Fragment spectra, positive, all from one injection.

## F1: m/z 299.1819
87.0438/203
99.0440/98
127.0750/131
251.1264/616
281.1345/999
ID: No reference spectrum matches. No confident formula. By mass alone: 99.0440 C5H7O2+, 87.0438 C4H7O2+. It comes off at 1.3 min.

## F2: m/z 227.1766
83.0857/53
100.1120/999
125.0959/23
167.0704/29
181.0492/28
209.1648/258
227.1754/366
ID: [M+H]+ of C12H22N2O2; best candidate, uncertain: 1,8-diazacyclotetradecane-2,7-dione, O=C1CCCCC(=O)NCCCCCCN1. It comes off at 1.3 min.
Structure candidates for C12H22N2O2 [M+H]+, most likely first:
- 1,8-diazacyclotetradecane-2,7-dione, O=C1CCCCC(=O)NCCCCCCN1 0.63
- other 0.37
Peak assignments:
- 227.1754 precursor
- 209.1648 C12H21N2O+ loss of H2O
- 100.1120 C6H14N+ loss of C6H9NO2
- 83.0857 C6H11+ loss of C6H12N2O2

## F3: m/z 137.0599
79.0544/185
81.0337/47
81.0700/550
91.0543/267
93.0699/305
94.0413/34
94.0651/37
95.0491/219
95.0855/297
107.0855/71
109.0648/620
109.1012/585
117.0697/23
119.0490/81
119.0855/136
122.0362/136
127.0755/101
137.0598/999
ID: Likely formula C8H8O2 ([M+H]+, ion C8H9O2+). It comes off at 1.4 min.
Structure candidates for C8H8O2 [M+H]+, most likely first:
- Phenylacetic acid, O=C(O)Cc1ccccc1 0.08
- 4-Hydroxyphenylacetaldehyde, O=CCc1ccc(O)cc1 0.04
- other 0.88
Peak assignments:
- 137.0598 precursor
- 122.0362 C7H6O2+•
- 119.0490 C8H7O+ loss of H2O
- 109.0648 C7H9O+ loss of CO
- 95.0491 C6H7O+ loss of C2H2O
- 93.0699 C7H9+ loss of CO2
- 91.0543 C7H7+ loss of CH2O2
- 81.0700 C6H9+ loss of C2O2
- 81.0337 C5H5O+ loss of C3H4O
- 79.0544 C6H7+ loss of C2H2O2

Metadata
Study organism: Homo sapiens
MS platform: Q Exactive
Extract: ethanol
Material: surface swab
Setting: house
Data set: Homechem LCMS data
